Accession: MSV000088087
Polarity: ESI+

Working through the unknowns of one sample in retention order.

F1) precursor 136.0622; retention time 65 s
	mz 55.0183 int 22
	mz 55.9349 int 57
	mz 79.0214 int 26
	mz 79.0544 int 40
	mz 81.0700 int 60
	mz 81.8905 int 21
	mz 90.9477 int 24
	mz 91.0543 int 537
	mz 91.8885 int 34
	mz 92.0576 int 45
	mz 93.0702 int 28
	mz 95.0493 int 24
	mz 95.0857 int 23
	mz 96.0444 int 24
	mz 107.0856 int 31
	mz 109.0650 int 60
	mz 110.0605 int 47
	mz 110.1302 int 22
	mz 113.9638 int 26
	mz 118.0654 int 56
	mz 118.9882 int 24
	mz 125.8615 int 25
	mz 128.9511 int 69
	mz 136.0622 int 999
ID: Ion formula probably C5H6N5+.

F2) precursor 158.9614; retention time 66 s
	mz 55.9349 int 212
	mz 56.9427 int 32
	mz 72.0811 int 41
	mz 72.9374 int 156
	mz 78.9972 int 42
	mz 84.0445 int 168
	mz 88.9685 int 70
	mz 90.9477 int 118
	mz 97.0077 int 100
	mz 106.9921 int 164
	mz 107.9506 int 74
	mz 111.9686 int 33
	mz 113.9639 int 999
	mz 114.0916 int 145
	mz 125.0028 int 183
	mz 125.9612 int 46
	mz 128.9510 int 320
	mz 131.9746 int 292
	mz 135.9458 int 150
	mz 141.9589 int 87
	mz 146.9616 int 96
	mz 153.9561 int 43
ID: Reads as inorganic or metal-containing ion. Confidence 0.80.

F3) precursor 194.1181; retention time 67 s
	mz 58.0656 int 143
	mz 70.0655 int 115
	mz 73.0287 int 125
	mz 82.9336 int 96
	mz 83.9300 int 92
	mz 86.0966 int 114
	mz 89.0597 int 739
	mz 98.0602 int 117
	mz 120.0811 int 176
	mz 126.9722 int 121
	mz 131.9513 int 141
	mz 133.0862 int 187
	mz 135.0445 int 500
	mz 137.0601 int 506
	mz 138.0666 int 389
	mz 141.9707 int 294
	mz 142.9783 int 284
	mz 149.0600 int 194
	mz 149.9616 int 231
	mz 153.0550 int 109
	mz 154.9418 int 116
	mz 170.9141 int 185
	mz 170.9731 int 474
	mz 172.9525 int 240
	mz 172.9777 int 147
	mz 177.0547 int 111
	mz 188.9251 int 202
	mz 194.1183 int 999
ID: Ion formula probably C11H16NO2+. Possibly formed in the source.

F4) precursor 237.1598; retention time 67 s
	mz 55.9349 int 23
	mz 68.0500 int 17 label C4H6N+
	mz 72.0811 int 64 label C4H10N+
	mz 81.0338 int 16 label C5H5O+
	mz 84.0445 int 39 label C4H6NO+
	mz 84.0810 int 36 label C5H10N+
	mz 86.0967 int 115 label C5H12N+
	mz 87.0442 int 38 label C4H7O2+
	mz 89.0599 int 78
	mz 90.9767 int 83
	mz 100.0889 int 16
	mz 114.0552 int 55 label C5H8NO2+
	mz 120.0810 int 74 label C8H10N+
	mz 125.1599 int 17
	mz 126.1280 int 64 label C8H16N+
	mz 133.0760 int 19 label C8H9N2+
	mz 133.0863 int 22
	mz 142.0504 int 121
	mz 146.0637 int 33
	mz 147.1128 int 33 label C6H15N2O2+ (loss of C7H6)
	mz 151.1234 int 120 label C9H15N2+ (loss of C4H6O2)
	mz 152.1267 int 18
	mz 166.0865 int 81 label C9H12NO2+ (loss of C4H9N)
	mz 183.9127 int 20
	mz 192.0659 int 52
	mz 203.9382 int 20
	mz 213.9229 int 49
	mz 237.1598 int 999 label C13H21N2O2+ precursor
ID: Ion formula probably C13H21N2O2+. This scan alone may not settle the call. Confidence 0.81.

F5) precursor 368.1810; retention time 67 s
	mz 54.9158 int 34
	mz 60.0449 int 47 label C2H6NO+
	mz 62.9633 int 41
	mz 72.0811 int 182 label C4H10N+
	mz 73.9347 int 40
	mz 84.0808 int 83 label C5H10N+
	mz 86.0967 int 59 label C5H12N+
	mz 87.0554 int 72 label C3H7N2O+
	mz 91.0350 int 42
	mz 110.0715 int 92 label C5H8N3+
	mz 114.0915 int 63 label C6H12NO+
	mz 136.0760 int 88 label C8H10NO+
	mz 159.1129 int 999 label C7H15N2O2+
	mz 160.1161 int 98
	mz 165.0551 int 55 label C9H9O3+
	mz 165.0928 int 43
	mz 166.0867 int 64 label C9H12NO2+
	mz 182.0815 int 171 label C9H12NO3+
	mz 187.1077 int 286 label C8H15N2O3+
	mz 277.9270 int 56
	mz 282.0804 int 58
	mz 289.7751 int 49
	mz 319.1408 int 49
	mz 351.9428 int 47
ID: [M+H]+ of C17H25N3O6; a weak lead is Ser-Val-Tyr, CC(C)C(NC(=O)C(N)CO)C(=O)NC(Cc1ccc(O)cc1)C(=O)O or something close to it. Confidence 0.52.
Ranked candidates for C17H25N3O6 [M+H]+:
Ser-Val-Tyr, CC(C)C(NC(=O)C(N)CO)C(=O)NC(Cc1ccc(O)cc1)C(=O)O, p=0.32
Val-Ser-Tyr, CC(C)C(N)C(=O)NC(CO)C(=O)NC(Cc1ccc(O)cc1)C(=O)O, p=0.09
none of these, p=0.59

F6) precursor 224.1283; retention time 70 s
	mz 113.9640 int 126
	mz 121.0287 int 71 label C7H5O2+
	mz 131.9747 int 31
	mz 137.9646 int 37
	mz 141.9590 int 71
	mz 155.9749 int 79
	mz 156.9826 int 33
	mz 159.9694 int 34
	mz 160.9896 int 57
	mz 165.0549 int 999 label C9H9O3+ (loss of C3H9N)
	mz 166.0582 int 114
	mz 177.9566 int 45
	mz 179.0005 int 102
	mz 184.0060 int 252
	mz 200.9728 int 75
	mz 202.0165 int 147
	mz 224.1285 int 156 label C12H18NO3+ precursor
ID: Ion formula probably C12H18NO3+. Confidence 0.80.

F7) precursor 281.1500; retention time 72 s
	mz 55.0547 int 83 label C4H7+
	mz 66.9291 int 30
	mz 69.0702 int 57 label C5H9+
	mz 70.0655 int 56 label C4H8N+
	mz 72.0811 int 999 label C4H10N+
	mz 73.0844 int 59
	mz 84.0809 int 64 label C5H10N+
	mz 86.0966 int 951 label C5H12N+
	mz 88.0394 int 50 label C3H6NO2+
	mz 101.1405 int 37
	mz 120.0810 int 193 label C8H10N+
	mz 129.1028 int 40 label C6H13N2O+
	mz 130.0656 int 39
	mz 131.9056 int 32
	mz 136.0761 int 79 label C8H10NO+
	mz 137.0600 int 211 label C8H9O2+
	mz 144.0480 int 35
	mz 165.0548 int 71 label C9H9O3+
	mz 166.0864 int 130 label C9H12NO2+
	mz 167.8161 int 32
	mz 182.0815 int 118 label C9H12NO3+ (loss of C5H9NO)
	mz 190.0580 int 36
	mz 235.1075 int 36
	mz 264.1595 int 156
	mz 281.1499 int 128 label C14H21N2O4+ precursor
ID: [M+H]+ of C14H20N2O4; probably Val-Tyr, CC(C)C(N)C(=O)NC(Cc1ccc(O)cc1)C(=O)O or a near isomer. Confidence 0.78.
Ranked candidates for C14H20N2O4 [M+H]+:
Val-Tyr, CC(C)C(N)C(=O)NC(Cc1ccc(O)cc1)C(=O)O, p=0.42
none of these, p=0.58

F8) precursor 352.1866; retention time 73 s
	mz 70.0655 int 43 label C4H8N+
	mz 72.0811 int 688 label C4H10N+
	mz 84.0810 int 59 label C5H10N+
	mz 86.0965 int 58 label C5H12N+
	mz 91.8884 int 37
	mz 98.0600 int 36
	mz 116.0707 int 160 label C5H10NO2+
	mz 120.0811 int 154 label C8H10N+
	mz 136.0764 int 204 label C8H10NO+
	mz 143.0819 int 139 label C6H11N2O2+
	mz 143.1182 int 999 label C7H15N2O+
	mz 144.1215 int 110
	mz 161.0920 int 107 label C6H13N2O3+
	mz 165.0549 int 86 label C9H9O3+
	mz 166.0867 int 130 label C9H12NO2+
	mz 171.1130 int 249 label C8H15N2O2+
	mz 182.0816 int 186 label C9H12NO3+
	mz 183.0848 int 39
	mz 189.0873 int 111 label C7H13N2O4+
	mz 235.1081 int 68 label C12H15N2O3+
	mz 336.1552 int 44 label C16H22N3O5+ (loss of CH4)
ID: [M+H]+ of C17H25N3O5; a weak lead is Ala-Val-Tyr, CC(N)C(=O)NC(C(=O)NC(Cc1ccc(O)cc1)C(=O)O)C(C)C or something close to it. Likely class: Polypeptides. Confidence 0.52.
Ranked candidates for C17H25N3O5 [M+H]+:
Ala-Val-Tyr, CC(N)C(=O)NC(C(=O)NC(Cc1ccc(O)cc1)C(=O)O)C(C)C, p=0.52
Val-Ala-Tyr, CC(NC(=O)C(N)C(C)C)C(=O)NC(Cc1ccc(O)cc1)C(=O)O, p=0.10
Gly-Leu-Tyr, CC(C)CC(NC(=O)CN)C(=O)NC(Cc1ccc(O)cc1)C(=O)O, p=0.08
none of these, p=0.30

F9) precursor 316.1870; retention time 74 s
	mz 60.0448 int 127 label C2H6NO+
	mz 69.0268 int 46
	mz 70.0654 int 999 label C4H8N+
	mz 72.0811 int 368 label C4H10N+
	mz 74.0602 int 68 label C3H8NO+
	mz 83.9440 int 44
	mz 84.0446 int 72 label C4H6NO+
	mz 84.0809 int 114 label C5H10N+
	mz 86.0965 int 438 label C5H12N+
	mz 100.9311 int 45
	mz 114.8643 int 49
	mz 116.0709 int 96 label C5H10NO2+
	mz 118.0863 int 59 label C5H12NO2+
	mz 127.0393 int 64 label C6H7O3+
	mz 128.1073 int 61 label C7H14NO+
	mz 129.1025 int 82 label C6H13N2O+
	mz 132.1022 int 93 label C6H14NO2+
	mz 136.0762 int 46 label C8H10NO+
	mz 147.1365 int 50
	mz 157.0972 int 571 label C7H13N2O2+
	mz 170.1178 int 64 label C9H16NO2+
	mz 173.1289 int 242 label C8H17N2O2+
	mz 185.0925 int 360 label C8H13N2O3+
	mz 201.1241 int 210 label C9H17N2O3+
	mz 219.1334 int 83 label C9H19N2O4+ (loss of C5H7NO)
	mz 229.1548 int 448 label C11H21N2O3+ (loss of C3H5NO2)
	mz 230.1584 int 63
	mz 316.1870 int 169 label C14H26N3O5+ precursor
ID: [M+H]+ of C14H25N3O5; a weak lead is Ser-Pro-Ile, CCC(C)C(NC(=O)C1CCCN1C(=O)C(N)CO)C(=O)O or something close to it. Confidence 0.53.
Ranked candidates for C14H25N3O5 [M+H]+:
Ser-Pro-Ile, CCC(C)C(NC(=O)C1CCCN1C(=O)C(N)CO)C(=O)O, p=0.53
Ser-Pro-Leu, CC(C)CC(NC(=O)C1CCCN1C(=O)C(N)CO)C(=O)O, p=0.10
none of these, p=0.37

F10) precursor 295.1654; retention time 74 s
	mz 72.0811 int 56 label C4H10N+
	mz 82.0652 int 68 label C5H8N+
	mz 84.0809 int 49 label C5H10N+
	mz 86.0965 int 999 label C5H12N+
	mz 87.0999 int 49
	mz 90.9767 int 47
	mz 120.0810 int 87 label C8H10N+
	mz 136.0763 int 55 label C8H10NO+
	mz 165.0547 int 57 label C9H9O3+
	mz 166.0862 int 84 label C9H12NO2+
	mz 182.0817 int 105 label C9H12NO3+
	mz 231.1127 int 79 label C13H15N2O2+ (loss of C2H8O2)
	mz 295.1653 int 61 label C15H23N2O4+ precursor
ID: [M+H]+ of C15H22N2O4; a weak lead is H-Leu-Tyr-OH, CC(C)CC(N)C(=O)NC(Cc1ccc(O)cc1)C(=O)O or something close to it. Confidence 0.54.
Ranked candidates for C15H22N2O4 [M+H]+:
H-Leu-Tyr-OH, CC(C)CC(N)C(=O)NC(Cc1ccc(O)cc1)C(=O)O, p=0.54
Ile-Tyr, CCC(C)C(N)C(=O)NC(Cc1ccc(O)cc1)C(=O)O, p=0.11
none of these, p=0.35

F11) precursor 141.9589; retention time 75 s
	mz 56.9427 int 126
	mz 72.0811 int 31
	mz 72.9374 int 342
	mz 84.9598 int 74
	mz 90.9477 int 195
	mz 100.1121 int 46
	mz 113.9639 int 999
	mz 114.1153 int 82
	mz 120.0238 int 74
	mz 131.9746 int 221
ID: Reads as inorganic or metal-containing ion. Confidence 0.80.

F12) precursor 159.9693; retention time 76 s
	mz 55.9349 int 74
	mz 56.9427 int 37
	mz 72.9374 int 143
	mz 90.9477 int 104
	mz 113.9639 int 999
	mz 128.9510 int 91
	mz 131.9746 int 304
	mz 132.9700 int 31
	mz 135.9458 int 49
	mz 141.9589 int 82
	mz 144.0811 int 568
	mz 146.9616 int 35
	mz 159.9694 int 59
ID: Reads as inorganic or metal-containing ion. Confidence 0.80.

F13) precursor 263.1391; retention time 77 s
	mz 70.0655 int 999 label C4H8N+
	mz 71.0688 int 50
	mz 86.0966 int 166 label C5H12N+
	mz 120.0811 int 38
	mz 121.0288 int 31
	mz 122.0715 int 112
	mz 158.0813 int 35
	mz 188.0711 int 45 label C11H10NO2+ (loss of C3H9NO)
	mz 190.7941 int 31
	mz 206.0811 int 36
	mz 245.0916 int 46
	mz 263.1390 int 159 label C14H19N2O3+ precursor
ID: [M+H]+ of C14H18N2O3; a weak lead is Prolylyphenylalanine, O=C(O)C(Cc1ccccc1)NC(=O)C1CCCN1 or something close to it. Likely class: Carboxylic acids and derivatives. Confidence 0.69.
Ranked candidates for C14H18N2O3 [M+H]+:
Prolylyphenylalanine, O=C(O)C(Cc1ccccc1)NC(=O)C1CCCN1, p=0.69
none of these, p=0.31

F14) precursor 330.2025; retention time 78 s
	mz 70.0655 int 999 label C4H8N+
	mz 71.0688 int 73
	mz 72.0811 int 216 label C4H10N+
	mz 74.0604 int 136 label C3H8NO+
	mz 84.0445 int 81 label C4H6NO+
	mz 84.0808 int 80 label C5H10N+
	mz 86.0966 int 365 label C5H12N+
	mz 93.9986 int 61
	mz 110.0716 int 62 label C5H8N3+
	mz 116.0708 int 93 label C5H10NO2+
	mz 124.1541 int 64
	mz 129.1024 int 163 label C6H13N2O+
	mz 132.1026 int 83 label C6H14NO2+
	mz 153.1024 int 67 label C8H13N2O+
	mz 166.1023 int 64
	mz 171.1129 int 300 label C8H15N2O2+
	mz 173.0921 int 67 label C7H13N2O3+
	mz 199.1082 int 265 label C9H15N2O3+
	mz 201.0874 int 75 label C8H13N2O4+
	mz 202.1556 int 163 label C9H20N3O2+
	mz 217.1307 int 64
	mz 229.1548 int 786 label C11H21N2O3+
	mz 230.1590 int 63
	mz 233.1787 int 61
	mz 261.3204 int 72
	mz 283.0999 int 69
	mz 304.1213 int 64
	mz 330.2029 int 214 label C15H28N3O5+ precursor
ID: Likely formula C15H27N3O5 ([M+H]+, ion C15H28N3O5+). Confidence 0.97.
Ranked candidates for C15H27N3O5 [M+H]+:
Thr-Pro-Ile, CCC(C)C(NC(=O)C1CCCN1C(=O)C(N)C(C)O)C(=O)O, p=0.27
Thr-Pro-Leu, CC(C)CC(NC(=O)C1CCCN1C(=O)C(N)C(C)O)C(=O)O, p=0.15
none of these, p=0.58

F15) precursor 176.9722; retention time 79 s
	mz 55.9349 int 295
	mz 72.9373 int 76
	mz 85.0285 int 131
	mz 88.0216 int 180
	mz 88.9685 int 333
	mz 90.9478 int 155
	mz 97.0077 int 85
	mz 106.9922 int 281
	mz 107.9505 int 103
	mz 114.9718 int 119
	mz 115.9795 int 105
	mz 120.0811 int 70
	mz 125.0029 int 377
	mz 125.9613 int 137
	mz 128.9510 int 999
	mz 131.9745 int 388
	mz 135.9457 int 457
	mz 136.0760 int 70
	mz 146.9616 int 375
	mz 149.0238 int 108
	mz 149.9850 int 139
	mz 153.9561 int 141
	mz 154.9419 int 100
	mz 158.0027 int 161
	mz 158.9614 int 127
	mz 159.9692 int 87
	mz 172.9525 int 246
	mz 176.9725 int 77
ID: Reads as inorganic or metal-containing ion. Confidence 0.80.

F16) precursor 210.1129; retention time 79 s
	mz 69.0702 int 81 label C5H9+
	mz 70.0655 int 232 label C4H8N+
	mz 72.0811 int 98 label C4H10N+
	mz 79.0543 int 43 label C6H7+
	mz 80.9481 int 45
	mz 84.0811 int 42 label C5H10N+
	mz 86.0965 int 239 label C5H12N+
	mz 87.0443 int 48 label C4H7O2+
	mz 96.0444 int 515 label C5H6NO+
	mz 97.0480 int 73
	mz 107.0493 int 82 label C7H7O+
	mz 123.0807 int 48 label C8H11O+ (loss of C3H5NO2)
	mz 140.0347 int 72 label C6H6NO3+ (loss of C5H10)
	mz 149.0599 int 116 label C9H9O2+ (loss of C2H7NO)
	mz 151.1120 int 63 label C10H15O+ (loss of CHNO2)
	mz 155.1552 int 43
	mz 164.0705 int 45 label C9H10NO2+ (loss of C2H6O)
	mz 166.0865 int 93 label C9H12NO2+ (loss of C2H4O)
	mz 183.1498 int 69
	mz 186.9677 int 78
	mz 187.9170 int 72
	mz 191.1080 int 43
	mz 192.0660 int 49
	mz 193.9305 int 110
	mz 210.1129 int 999 label C11H16NO3+ precursor
ID: Composition C11H16NO3+; not identified further. This scan alone may not settle the call. Confidence 0.92.

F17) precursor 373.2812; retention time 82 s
	mz 70.0655 int 91 label C4H8N+
	mz 72.0810 int 63 label C4H10N+
	mz 75.0774 int 32
	mz 84.0809 int 546 label C5H10N+
	mz 85.0842 int 41
	mz 86.0965 int 292 label C5H12N+
	mz 90.9767 int 81
	mz 101.1075 int 62 label C5H13N2+
	mz 129.1026 int 999 label C6H13N2O+
	mz 130.0504 int 34
	mz 130.0866 int 52 label C6H12NO2+
	mz 130.1062 int 49
	mz 181.9059 int 32
	mz 185.1657 int 57 label C10H21N2O+
	mz 197.1653 int 129 label C11H21N2O+
	mz 229.1550 int 39
	mz 242.1871 int 100 label C12H24N3O2+
	mz 245.1861 int 76 label C12H25N2O3+
	mz 296.7661 int 33
	mz 373.2806 int 170 label C18H37N4O4+ precursor
ID: [M+H]+ of C18H36N4O4; a weak lead is Lys-Ile-Leu, CCC(C)C(NC(=O)C(N)CCCCN)C(=O)NC(CC(C)C)C(=O)O or something close to it. Confidence 0.52.

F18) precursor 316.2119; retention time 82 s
	mz 57.0704 int 96 label C4H9+
	mz 60.0448 int 62 label C2H6NO+
	mz 67.9161 int 53
	mz 70.0654 int 651 label C4H8N+
	mz 72.0811 int 451 label C4H10N+
	mz 74.0603 int 56 label C3H8NO+
	mz 84.0810 int 205 label C5H10N+
	mz 86.0965 int 481 label C5H12N+
	mz 105.0194 int 65
	mz 116.0708 int 81 label C5H10NO2+
	mz 128.1074 int 76 label C7H14NO+
	mz 138.8253 int 60
	mz 154.1229 int 157 label C9H16NO+
	mz 157.0974 int 317
	mz 159.0653 int 199 label C7H11O4+
	mz 169.0591 int 75
	mz 172.1334 int 999 label C9H18NO2+
	mz 173.1290 int 119
	mz 176.0918 int 275 label C7H14NO4+
	mz 182.1178 int 100 label C10H16NO2+
	mz 185.0925 int 143
	mz 199.1812 int 55
	mz 201.1240 int 95
	mz 216.1233 int 769 label C10H18NO4+
	mz 217.1263 int 114
	mz 229.1546 int 311
	mz 249.2878 int 63
	mz 316.2121 int 830 label C16H30NO5+ precursor
ID: Likely formula C16H29NO5 ([M+H]+, ion C16H30NO5+). Confidence 0.70.
Ranked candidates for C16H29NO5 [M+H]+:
COC(=O)CCC(=O)OCCN1C(C)(C)CC(O)CC1(C)C, p=0.38
C=C(CC(=O)OC)OOCCN1C(C)(C)CC(O)CC1(C)C, p=0.13
CC1(C)CC(O)CC(C)(C)N1CCOC(=O)CCCC(=O)O (in silico), p=0.04
none of these, p=0.45

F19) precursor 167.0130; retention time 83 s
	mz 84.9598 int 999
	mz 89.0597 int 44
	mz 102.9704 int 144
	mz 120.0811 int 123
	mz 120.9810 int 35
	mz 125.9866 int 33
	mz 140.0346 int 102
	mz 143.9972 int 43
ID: Likely calcium adduct ion: CaC5H7N2O2+. Confidence 0.86.
